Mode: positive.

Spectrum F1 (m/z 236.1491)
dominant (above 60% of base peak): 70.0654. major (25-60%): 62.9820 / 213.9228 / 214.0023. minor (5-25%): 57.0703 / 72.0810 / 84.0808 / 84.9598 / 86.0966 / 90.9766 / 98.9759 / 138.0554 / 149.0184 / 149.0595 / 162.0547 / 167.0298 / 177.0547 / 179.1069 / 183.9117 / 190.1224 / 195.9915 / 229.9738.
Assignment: Small ions: 86.0966 C5H12N+, 84.0808 C5H10N+, 72.0810 C4H10N+, 70.0654 C4H8N+, 57.0703 C4H9+. RT 1.2 min.

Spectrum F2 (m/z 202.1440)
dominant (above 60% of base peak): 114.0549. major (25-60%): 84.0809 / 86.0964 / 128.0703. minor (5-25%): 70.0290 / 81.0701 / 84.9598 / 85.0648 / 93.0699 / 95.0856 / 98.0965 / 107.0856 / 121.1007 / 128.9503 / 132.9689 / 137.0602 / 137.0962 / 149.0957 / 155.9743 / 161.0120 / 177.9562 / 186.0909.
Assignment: Tentative composition C10H20NO3+. RT 1.3 min.
Assigned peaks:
  70.0290 = C3H4NO+
  81.0701 = C6H9+
  84.0809 = C5H10N+
  85.0648 = C5H9O+
  86.0964 = C5H12N+
  93.0699 = C7H9+
  95.0856 = C7H11+
  98.0965 = C6H12N+
  107.0856 = C8H11+ (loss of C2H9NO3)
  114.0549 = C5H8NO2+ (loss of C5H12O)
  121.1007 = C9H13+ (loss of CH7NO3)
  128.0703 = C6H10NO2+ (loss of C4H10O)
  137.0962 = C9H13O+ (loss of CH7NO2)
  149.0957 = C10H13O+ (loss of 2 H2O + NH3)

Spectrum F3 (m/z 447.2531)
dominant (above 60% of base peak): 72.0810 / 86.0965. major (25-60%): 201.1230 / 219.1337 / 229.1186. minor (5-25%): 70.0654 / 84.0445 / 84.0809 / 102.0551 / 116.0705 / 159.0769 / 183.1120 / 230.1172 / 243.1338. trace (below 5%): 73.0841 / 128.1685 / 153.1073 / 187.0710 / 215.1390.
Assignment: Small ions: 116.0705 C5H10NO2+, 102.0551 C4H8NO2+, 86.0965 C5H12N+, 84.0809 C5H10N+, 84.0445 C4H6NO+, 72.0810 C4H10N+, 70.0654 C4H8N+. RT 1.3 min.

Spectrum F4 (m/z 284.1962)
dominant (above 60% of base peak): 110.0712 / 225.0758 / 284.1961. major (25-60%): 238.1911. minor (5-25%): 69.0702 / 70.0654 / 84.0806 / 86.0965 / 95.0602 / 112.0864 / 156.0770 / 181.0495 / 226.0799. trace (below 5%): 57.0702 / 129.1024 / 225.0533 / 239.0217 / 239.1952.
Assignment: Likely formula C14H25N3O3 ([M+H]+, ion C14H26N3O3+). RT 1.3 min.
Assigned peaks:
  69.0702 = C5H9+
  70.0654 = C4H8N+
  84.0806 = C5H10N+
  86.0965 = C5H12N+
  95.0602 = C5H7N2+
  110.0712 = C5H8N3+
  112.0864 = C5H10N3+
  156.0770 = C6H10N3O2+
  238.1911 = C13H24N3O+ (loss of CH2O2)
  284.1961 = C14H26N3O3+ (precursor)
Possible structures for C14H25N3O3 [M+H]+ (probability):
  0.13 CCCCCCCC(O)NC(Cc1cnc[nH]1)C(=O)O (in silico)
  0.87 something else

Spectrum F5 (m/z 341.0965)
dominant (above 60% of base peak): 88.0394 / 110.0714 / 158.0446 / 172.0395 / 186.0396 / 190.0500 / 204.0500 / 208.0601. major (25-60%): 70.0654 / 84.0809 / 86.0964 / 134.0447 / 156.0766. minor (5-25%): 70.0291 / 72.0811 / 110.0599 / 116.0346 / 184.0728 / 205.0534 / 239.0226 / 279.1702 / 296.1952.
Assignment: Small ions: 116.0346 C4H6NO3+, 88.0394 C3H6NO2+, 86.0964 C5H12N+, 84.0809 C5H10N+, 72.0811 C4H10N+, 70.0654 C4H8N+, 70.0291 C3H4NO+. RT 1.3 min.

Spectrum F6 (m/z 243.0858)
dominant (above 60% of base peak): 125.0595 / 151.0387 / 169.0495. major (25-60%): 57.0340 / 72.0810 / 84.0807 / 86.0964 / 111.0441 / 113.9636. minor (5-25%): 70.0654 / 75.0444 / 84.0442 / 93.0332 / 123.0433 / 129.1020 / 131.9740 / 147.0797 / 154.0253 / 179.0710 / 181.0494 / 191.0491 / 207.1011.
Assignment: Mass differences fit CH2O2 + H2O to 179.0710, C5H8O4 to 111.0441. Small ions: 84.0807 C5H10N+, 84.0442 C4H6NO+, 75.0444 C3H7O2+, 72.0810 C4H10N+, 70.0654 C4H8N+, 57.0340 C3H5O+. RT 1.3 min.

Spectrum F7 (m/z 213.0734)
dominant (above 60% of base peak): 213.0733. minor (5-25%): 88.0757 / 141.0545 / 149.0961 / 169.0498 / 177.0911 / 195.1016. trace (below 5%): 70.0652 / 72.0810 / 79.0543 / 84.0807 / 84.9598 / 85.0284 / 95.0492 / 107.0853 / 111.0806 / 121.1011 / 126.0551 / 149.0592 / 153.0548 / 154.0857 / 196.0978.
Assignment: Small ions: 111.0806 C7H11O+, 85.0284 C4H5O2+, 70.0652 C4H8N+. RT 1.3 min.

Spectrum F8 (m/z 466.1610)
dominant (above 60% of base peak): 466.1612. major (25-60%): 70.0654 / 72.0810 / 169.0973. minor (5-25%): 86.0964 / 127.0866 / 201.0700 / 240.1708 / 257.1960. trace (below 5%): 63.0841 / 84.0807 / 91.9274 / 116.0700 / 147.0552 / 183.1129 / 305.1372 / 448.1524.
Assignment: Tentative composition C24H29KNO6+. Another ion of the same compound would help confirm this. RT 1.4 min.

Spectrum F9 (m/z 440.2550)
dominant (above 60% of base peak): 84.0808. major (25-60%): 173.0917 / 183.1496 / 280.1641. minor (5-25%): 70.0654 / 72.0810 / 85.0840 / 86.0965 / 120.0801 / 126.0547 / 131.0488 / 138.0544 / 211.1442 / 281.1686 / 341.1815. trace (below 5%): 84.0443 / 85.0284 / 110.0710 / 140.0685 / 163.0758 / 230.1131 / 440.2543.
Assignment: Small ions: 173.0917 C7H13N2O3+, 120.0801 C8H10N+, 86.0965 C5H12N+, 84.0808 C5H10N+, 72.0810 C4H10N+, 70.0654 C4H8N+. RT 1.4 min.

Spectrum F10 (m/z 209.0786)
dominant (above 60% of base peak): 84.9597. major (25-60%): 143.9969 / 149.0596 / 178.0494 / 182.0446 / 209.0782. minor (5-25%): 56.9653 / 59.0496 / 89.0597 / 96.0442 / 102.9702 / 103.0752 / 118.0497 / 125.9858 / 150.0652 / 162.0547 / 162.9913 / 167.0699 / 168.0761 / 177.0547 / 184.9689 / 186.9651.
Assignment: Small ions: 168.0761 C7H10N3O2+, 118.0497 C4H8NO3+, 89.0597 C4H9O2+, 59.0496 C3H7O+. RT 1.4 min.

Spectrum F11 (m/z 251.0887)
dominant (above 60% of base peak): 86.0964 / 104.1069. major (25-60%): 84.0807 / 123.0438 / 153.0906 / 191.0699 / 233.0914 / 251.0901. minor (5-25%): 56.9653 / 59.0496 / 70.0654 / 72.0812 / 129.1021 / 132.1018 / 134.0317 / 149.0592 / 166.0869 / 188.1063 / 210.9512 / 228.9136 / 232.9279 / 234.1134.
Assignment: Small ions: 104.1069 C5H14NO+, 86.0964 C5H12N+, 84.0807 C5H10N+, 70.0654 C4H8N+, 59.0496 C3H7O+. RT 1.4 min.

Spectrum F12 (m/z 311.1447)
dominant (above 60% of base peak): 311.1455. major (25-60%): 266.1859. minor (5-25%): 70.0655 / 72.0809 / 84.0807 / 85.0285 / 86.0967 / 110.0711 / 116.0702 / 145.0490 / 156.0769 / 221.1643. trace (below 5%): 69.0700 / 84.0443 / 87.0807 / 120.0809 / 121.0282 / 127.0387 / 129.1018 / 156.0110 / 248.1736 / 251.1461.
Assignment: The ion at 156.0769 would be the monomer if this is a proton-bound dimer. Small ions: 116.0702 C5H10NO2+, 87.0807 C5H11O+, 86.0967 C5H12N+, 85.0285 C4H5O2+, 84.0807 C5H10N+, 84.0443 C4H6NO+, 72.0809 C4H10N+, 70.0655 C4H8N+, 69.0700 C5H9+. RT 1.5 min.

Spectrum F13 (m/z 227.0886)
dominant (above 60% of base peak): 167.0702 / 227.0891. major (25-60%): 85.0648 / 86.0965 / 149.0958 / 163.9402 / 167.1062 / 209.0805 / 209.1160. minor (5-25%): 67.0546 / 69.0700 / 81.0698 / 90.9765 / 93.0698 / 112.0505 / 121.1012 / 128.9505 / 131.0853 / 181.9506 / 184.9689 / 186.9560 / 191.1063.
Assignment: Small ions: 81.0698 C6H9+, 69.0700 C5H9+, 67.0546 C5H7+. RT 1.5 min.

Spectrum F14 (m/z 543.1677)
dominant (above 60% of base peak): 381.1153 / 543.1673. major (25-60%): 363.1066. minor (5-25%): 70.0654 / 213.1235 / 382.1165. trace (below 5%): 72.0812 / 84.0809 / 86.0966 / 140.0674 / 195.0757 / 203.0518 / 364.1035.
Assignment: Mass differences fit C6H10O5 to 381.1153, C6H12O6 to 363.1066. Small ions: 70.0654 C4H8N+. RT 1.5 min.

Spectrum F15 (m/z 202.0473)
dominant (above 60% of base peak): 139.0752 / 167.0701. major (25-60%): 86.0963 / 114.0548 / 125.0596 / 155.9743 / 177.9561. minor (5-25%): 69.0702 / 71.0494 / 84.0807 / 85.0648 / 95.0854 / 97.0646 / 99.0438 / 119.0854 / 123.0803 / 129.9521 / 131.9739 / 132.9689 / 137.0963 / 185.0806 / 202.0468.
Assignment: Small ions: 114.0548 C5H8NO2+, 71.0494 C4H7O+. RT 1.5 min.

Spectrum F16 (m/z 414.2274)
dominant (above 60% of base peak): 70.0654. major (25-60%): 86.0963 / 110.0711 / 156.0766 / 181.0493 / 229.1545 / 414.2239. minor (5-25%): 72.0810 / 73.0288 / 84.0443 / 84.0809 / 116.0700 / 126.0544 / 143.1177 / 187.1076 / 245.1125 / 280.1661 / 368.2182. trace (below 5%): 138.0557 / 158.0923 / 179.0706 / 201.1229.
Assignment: Small ions: 116.0700 C5H10NO2+, 86.0963 C5H12N+, 84.0809 C5H10N+, 84.0443 C4H6NO+, 73.0288 C3H5O2+, 72.0810 C4H10N+, 70.0654 C4H8N+. RT 1.5 min.

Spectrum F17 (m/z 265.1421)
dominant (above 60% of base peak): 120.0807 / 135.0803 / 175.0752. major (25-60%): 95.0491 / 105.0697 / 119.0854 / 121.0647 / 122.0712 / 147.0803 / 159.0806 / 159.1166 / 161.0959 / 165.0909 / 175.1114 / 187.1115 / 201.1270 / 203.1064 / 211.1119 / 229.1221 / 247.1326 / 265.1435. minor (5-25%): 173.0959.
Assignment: Mass differences fit H2O to 247.1326, 2 H2O to 229.1221, CH2O2 + H2O to 201.1270, C6H10O4 to 119.0854. Small ions: 159.1166 C12H15+, 120.0807 C8H10N+, 119.0854 C9H11+, 105.0697 C8H9+. RT 1.5 min.

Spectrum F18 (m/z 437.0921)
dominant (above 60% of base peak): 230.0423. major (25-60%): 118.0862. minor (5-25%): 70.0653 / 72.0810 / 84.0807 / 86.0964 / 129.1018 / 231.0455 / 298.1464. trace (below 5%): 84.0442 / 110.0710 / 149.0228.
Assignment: Small ions: 118.0862 C5H12NO2+, 86.0964 C5H12N+, 84.0807 C5H10N+, 72.0810 C4H10N+, 70.0653 C4H8N+. RT 1.6 min.

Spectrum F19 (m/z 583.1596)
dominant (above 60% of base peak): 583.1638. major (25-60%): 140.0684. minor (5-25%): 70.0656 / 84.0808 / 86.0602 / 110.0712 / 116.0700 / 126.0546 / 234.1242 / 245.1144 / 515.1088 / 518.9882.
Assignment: Small ions: 116.0700 C5H10NO2+, 86.0602 C4H8NO+, 84.0808 C5H10N+, 70.0656 C4H8N+. RT 1.6 min.

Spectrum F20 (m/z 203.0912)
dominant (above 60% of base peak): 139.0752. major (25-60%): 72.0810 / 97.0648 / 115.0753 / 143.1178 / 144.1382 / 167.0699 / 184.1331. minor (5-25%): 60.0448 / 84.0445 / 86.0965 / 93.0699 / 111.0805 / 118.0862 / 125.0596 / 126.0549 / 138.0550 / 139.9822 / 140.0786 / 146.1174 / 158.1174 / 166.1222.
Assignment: Mass differences fit 2 H2O to 167.0699, CH2O2 + H2O to 139.0752. Small ions: 138.0550 C7H8NO2+, 93.0699 C7H9+, 84.0445 C4H6NO+, 72.0810 C4H10N+, 60.0448 C2H6NO+. RT 1.6 min.

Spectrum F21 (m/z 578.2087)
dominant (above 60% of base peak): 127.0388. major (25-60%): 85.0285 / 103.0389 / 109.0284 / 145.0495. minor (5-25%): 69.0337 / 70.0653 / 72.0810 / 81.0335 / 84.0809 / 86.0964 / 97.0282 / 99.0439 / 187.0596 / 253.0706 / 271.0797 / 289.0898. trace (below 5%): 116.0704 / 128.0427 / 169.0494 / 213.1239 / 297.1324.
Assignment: Formula candidates: C24H36NO15+ (score 0.62, explains 97%). Assuming C24H36NO15+: peaks explained: 297.1324 C15H21O6+, 289.0898 C12H17O8+, 271.0797 C12H15O7+, 253.0706 C12H13O6+, 187.0596 C8H11O5+, 169.0494 C8H9O4+, 145.0495 C6H9O4+, 127.0388 C6H7O3+, 109.0284 C6H5O2+, 103.0389 C4H7O3+, 99.0439 C5H7O2+, 97.0282 C5H5O2+, 85.0285 C4H5O2+, 81.0335 C5H5O+, 69.0337 C4H5O+. RT 1.6 min.

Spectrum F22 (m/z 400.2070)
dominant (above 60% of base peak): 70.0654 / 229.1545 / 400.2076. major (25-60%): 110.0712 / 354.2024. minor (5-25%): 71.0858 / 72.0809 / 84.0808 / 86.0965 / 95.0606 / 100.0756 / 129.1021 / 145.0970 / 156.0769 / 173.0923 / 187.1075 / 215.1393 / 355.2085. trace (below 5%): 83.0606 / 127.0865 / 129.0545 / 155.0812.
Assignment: Likely formula C18H29N3O7 ([M+H]+, ion C18H30N3O7+). RT 1.6 min.
Assigned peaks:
  70.0654 = C4H8N+
  71.0858 = C5H11+
  72.0809 = C4H10N+
  83.0606 = C4H7N2+
  84.0808 = C5H10N+
  86.0965 = C5H12N+
  95.0606 = C5H7N2+
  100.0756 = C5H10NO+
  110.0712 = C5H8N3+
  127.0865 = C6H11N2O+
  129.0545 = C6H9O3+
  129.1021 = C6H13N2O+
  145.0970 = C6H13N2O2+
  155.0812 = C7H11N2O2+
  156.0769 = C6H10N3O2+
  173.0923 = C7H13N2O3+
  187.1075 = C8H15N2O3+
  215.1393 = C10H19N2O3+
  229.1545 = C11H21N2O3+
  354.2024 = C17H28N3O5+ (loss of CH2O2)
  400.2076 = C18H30N3O7+ (precursor)

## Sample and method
Source: Mus musculus
MS platform: Q Exactive
This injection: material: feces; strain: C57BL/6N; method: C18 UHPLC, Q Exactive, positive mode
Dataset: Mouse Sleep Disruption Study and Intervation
Keywords: Sleep Disruption
